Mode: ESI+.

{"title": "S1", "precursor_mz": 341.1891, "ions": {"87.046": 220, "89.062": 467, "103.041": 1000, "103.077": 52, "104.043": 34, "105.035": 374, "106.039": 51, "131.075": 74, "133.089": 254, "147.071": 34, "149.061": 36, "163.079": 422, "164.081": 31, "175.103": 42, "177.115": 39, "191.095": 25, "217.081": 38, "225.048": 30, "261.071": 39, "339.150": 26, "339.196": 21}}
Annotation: Small ions: 89.062 C4H9O2+, 87.046 C4H7O2+. Often a marker: 89.062 (polyethylene glycol unit); isomers are possible. No confident formula. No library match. tR 2.7 min.

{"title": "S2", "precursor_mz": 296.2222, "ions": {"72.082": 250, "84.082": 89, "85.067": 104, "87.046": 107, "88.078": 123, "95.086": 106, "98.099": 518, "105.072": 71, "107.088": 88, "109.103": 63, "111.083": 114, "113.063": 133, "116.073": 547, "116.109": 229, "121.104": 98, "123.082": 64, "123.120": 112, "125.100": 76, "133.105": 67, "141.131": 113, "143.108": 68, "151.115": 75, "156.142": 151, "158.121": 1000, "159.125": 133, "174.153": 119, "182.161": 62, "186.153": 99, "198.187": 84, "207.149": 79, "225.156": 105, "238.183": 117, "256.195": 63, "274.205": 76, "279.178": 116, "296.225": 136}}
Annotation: Small ions: 109.103 C8H13+, 95.086 C7H11+, 88.078 C4H10NO+, 87.046 C4H7O2+, 84.082 C5H10N+, 72.082 C4H10N+. No confident formula. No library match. tR 2.8 min.

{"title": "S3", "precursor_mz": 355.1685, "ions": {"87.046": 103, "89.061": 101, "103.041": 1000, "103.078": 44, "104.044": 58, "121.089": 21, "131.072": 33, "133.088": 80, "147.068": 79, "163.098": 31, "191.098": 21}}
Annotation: Small ions: 89.061 C4H9O2+, 87.046 C4H7O2+. No confident formula. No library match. tR 2.7 min.

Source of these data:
Organism: Homo sapiens
Acquired on: maXis
Preparation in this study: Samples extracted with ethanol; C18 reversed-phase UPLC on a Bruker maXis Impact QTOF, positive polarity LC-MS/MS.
Material: feces
Clinical group: healthy late preterm infant
Method: C18 RP-UPLC maXis Impact positive mode
MassIVE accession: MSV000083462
